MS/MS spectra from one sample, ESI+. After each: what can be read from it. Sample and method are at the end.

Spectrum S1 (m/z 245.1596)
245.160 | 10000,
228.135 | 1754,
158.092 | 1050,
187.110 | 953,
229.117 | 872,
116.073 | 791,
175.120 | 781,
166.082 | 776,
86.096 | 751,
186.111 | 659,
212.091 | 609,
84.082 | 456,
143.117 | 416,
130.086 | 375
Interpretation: Ion C10H21N4O3+, likely [M+H]+ of C10H20N4O3; structure open. Class: Carboxylic acids and derivatives. Confidence 0.72. RT 1.3 min.
Annotated peaks: 84.082 C5H10N+ | 86.096 C5H12N+ | 130.086 C6H12NO2+ | 143.117 C7H15N2O+ | 158.092 C6H12N3O2+ (loss of C4H9NO) | 228.135 C10H18N3O3+ (loss of NH3) | 245.160 C10H21N4O3+ precursor

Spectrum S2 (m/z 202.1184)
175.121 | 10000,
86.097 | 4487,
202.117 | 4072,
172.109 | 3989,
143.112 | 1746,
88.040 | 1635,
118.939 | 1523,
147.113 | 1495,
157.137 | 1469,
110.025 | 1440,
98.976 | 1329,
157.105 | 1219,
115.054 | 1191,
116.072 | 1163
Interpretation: Small ions: 88.040 C3H6NO2+. No formula scored well. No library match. RT 1.1 min.

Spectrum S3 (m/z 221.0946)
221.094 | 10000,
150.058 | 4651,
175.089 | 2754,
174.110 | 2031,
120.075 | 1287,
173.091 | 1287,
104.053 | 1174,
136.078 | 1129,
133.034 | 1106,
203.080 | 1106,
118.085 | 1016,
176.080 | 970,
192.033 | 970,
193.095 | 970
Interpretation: Tentative composition C8H17N2O3S+. RT 0.7 min.

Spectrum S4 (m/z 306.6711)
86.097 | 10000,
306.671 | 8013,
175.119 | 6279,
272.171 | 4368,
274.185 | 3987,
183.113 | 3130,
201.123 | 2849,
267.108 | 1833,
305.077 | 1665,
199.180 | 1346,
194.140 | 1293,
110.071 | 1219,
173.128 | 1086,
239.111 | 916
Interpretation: Small ions: 86.097 C5H12N+. Commonly read as 86.097 (leucine or isoleucine immonium), though other structures fit. No formula scored well. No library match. RT 2.0 min.

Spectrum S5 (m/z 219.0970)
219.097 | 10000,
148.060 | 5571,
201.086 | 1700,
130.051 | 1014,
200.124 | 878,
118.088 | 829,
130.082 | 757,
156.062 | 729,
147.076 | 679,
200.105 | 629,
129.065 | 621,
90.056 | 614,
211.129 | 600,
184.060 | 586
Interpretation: Ion C8H15N2O5+, likely [M+H]+ of C8H14N2O5; structure open. Class: Carboxylic acids and derivatives. Confidence 0.80. RT 0.3 min.
Chance of each structure for C8H14N2O5 [M+H]+: Alanine glutamate, CC(N)C(=O)NC(CCC(=O)O)C(=O)O, p=0.47 | 2-(3-aminopropanoylamino)pentanedioic acid, NCCC(=O)NC(CCC(=O)O)C(=O)O (in silico), p=0.04 | something else, p=0.49
Annotated peaks: 129.065 C5H9N2O2+ (loss of C3H6O3) | 147.076 C5H11N2O3+ (loss of C3H4O2) | 148.060 C5H10NO4+ (loss of C3H5NO) | 184.060 C8H10NO4+ (loss of H2O + NH3) | 201.086 C8H13N2O4+ (loss of H2O) | 219.097 C8H15N2O5+ precursor

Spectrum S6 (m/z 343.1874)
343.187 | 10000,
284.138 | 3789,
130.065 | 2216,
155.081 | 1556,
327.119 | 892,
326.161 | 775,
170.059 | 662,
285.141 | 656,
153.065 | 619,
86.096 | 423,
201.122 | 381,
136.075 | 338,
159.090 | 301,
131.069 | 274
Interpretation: [M+H]+ of C17H22N6O2; a weak lead is NC(N)=NCCCC1NC(=O)C(Cc2c[nH]c3ccccc23)NC1=O or something close to it. Class: Indoles and derivatives. Confidence 0.52. RT 1.9 min.
Chance of each structure for C17H22N6O2 [M+H]+: NC(N)=NCCCC1NC(=O)C(Cc2c[nH]c3ccccc23)NC1=O, p=0.52 | something else, p=0.48
Annotated peaks: 86.096 C5H12N+ | 130.065 C9H8N+ | 136.075 C8H10NO+ | 155.081 C7H11N2O2+ | 159.090 C10H11N2+ | 170.059 C11H8NO+ | 284.138 C16H18N3O2+ (loss of CH5N3) | 326.161 C17H20N5O2+ (loss of NH3) | 343.187 C17H23N6O2+ precursor

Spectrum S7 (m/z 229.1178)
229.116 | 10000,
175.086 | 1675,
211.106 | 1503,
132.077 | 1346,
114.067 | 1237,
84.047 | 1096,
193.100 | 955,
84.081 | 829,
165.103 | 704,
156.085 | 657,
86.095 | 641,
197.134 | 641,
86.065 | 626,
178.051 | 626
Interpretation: Neutral losses: H2O to 211.106, 3 H2O to 175.086, CH2O2 + H2O to 165.103. Tentative formulas, best first: C10H17N2O4+, score 0.68. If right, neutral C10H16N2O4, [M+H]+. Under C10H17N2O4+: assigned ions: 211.106 C10H15N2O3+, 175.086 C10H11N2O+, 165.103 C9H13N2O+, 84.081 C5H10N+. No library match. RT 1.3 min.

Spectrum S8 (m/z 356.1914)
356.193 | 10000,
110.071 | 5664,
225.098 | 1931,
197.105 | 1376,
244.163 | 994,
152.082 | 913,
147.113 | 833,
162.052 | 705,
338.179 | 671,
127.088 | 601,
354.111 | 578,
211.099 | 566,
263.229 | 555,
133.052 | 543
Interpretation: Ion C15H26N5O5+, likely [M+H]+ of C15H25N5O5; structure open. Confidence 0.81. RT 1.0 min.
Chance of each structure for C15H25N5O5 [M+H]+: CC(C)CC(NC(=O)C(CO)NC(=O)C(N)Cc1cnc[nH]1)C(=O)O, p=0.19 | CCC(C)C(NC(=O)C(CO)NC(=O)C(N)Cc1cnc[nH]1)C(=O)O, p=0.10 | CCC(C)C(NC(=O)C(Cc1cnc[nH]1)NC(=O)C(N)CO)C(=O)O, p=0.08 | CC(C)CC(NC(=O)C(Cc1cnc[nH]1)NC(=O)C(N)CO)C(=O)O, p=0.08 | something else, p=0.55
Annotated peaks: 110.071 C5H8N3+ | 133.052 C6H5N4+ | 147.113 C6H15N2O2+ | 152.082 C7H10N3O+ | 197.105 C10H15NO3+• | 225.098 C9H13N4O3+ | 356.193 C15H26N5O5+ precursor

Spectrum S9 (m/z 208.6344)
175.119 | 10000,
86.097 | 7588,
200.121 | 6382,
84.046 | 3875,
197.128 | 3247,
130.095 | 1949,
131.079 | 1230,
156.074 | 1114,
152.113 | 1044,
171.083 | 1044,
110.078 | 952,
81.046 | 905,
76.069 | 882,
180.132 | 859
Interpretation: No formula scored well. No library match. RT 0.7 min.

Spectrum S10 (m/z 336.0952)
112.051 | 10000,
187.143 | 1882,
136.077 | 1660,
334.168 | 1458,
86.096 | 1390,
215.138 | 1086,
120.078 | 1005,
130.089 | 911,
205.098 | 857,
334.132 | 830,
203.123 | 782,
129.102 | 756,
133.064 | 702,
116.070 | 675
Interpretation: Small ions: 116.070 C5H10NO2+, 86.096 C5H12N+. No formula scored well. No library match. RT 1.6 min.

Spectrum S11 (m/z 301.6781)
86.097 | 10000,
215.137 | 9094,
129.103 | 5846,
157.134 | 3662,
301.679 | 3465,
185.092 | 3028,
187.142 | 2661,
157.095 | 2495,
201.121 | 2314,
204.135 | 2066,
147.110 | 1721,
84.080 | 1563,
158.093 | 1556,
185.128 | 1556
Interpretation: Small ions: 86.097 C5H12N+, 84.080 C5H10N+. Commonly read as 86.097 (leucine or isoleucine immonium), 84.080 (lysine or pipecolate immonium), though other structures fit. No formula scored well. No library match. RT 1.7 min.

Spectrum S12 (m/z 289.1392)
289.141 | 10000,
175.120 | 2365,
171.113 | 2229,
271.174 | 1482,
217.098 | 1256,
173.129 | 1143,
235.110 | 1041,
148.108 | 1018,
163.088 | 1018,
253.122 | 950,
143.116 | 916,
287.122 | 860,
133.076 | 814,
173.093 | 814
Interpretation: Tentative composition C12H21N2O6+. RT 0.7 min.

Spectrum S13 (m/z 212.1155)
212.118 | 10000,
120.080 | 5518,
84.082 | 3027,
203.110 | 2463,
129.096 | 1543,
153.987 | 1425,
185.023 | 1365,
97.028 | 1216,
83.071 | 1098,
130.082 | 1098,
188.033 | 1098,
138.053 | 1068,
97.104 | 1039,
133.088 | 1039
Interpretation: Small ions: 120.080 C8H10N+, 84.082 C5H10N+. Commonly read as 120.080 (phenylalanine immonium), 84.082 (lysine or pipecolate immonium), though other structures fit. No formula scored well. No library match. RT 1.3 min.

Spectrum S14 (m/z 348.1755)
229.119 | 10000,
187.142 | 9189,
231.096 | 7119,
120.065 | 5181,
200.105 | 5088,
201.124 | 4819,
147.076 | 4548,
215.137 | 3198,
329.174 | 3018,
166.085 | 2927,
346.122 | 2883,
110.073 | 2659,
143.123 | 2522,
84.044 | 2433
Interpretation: Small ions: 147.076 C5H11N2O3+, 120.065 C4H10NO3+, 84.044 C4H6NO+. Commonly read as 84.044 (glutamate or glutamine fragment), though other structures fit. No formula scored well. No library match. RT 1.3 min.

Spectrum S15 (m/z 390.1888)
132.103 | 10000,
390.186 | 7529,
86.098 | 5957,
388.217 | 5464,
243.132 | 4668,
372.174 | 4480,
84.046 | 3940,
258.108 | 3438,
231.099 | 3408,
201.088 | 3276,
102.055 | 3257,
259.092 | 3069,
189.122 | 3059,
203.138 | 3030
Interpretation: Small ions: 132.103 C6H14NO2+, 102.055 C4H8NO2+. No formula scored well. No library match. RT 1.9 min.

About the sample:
Organism or sample type: Mus musculus
Acquired on: maXis
Preparation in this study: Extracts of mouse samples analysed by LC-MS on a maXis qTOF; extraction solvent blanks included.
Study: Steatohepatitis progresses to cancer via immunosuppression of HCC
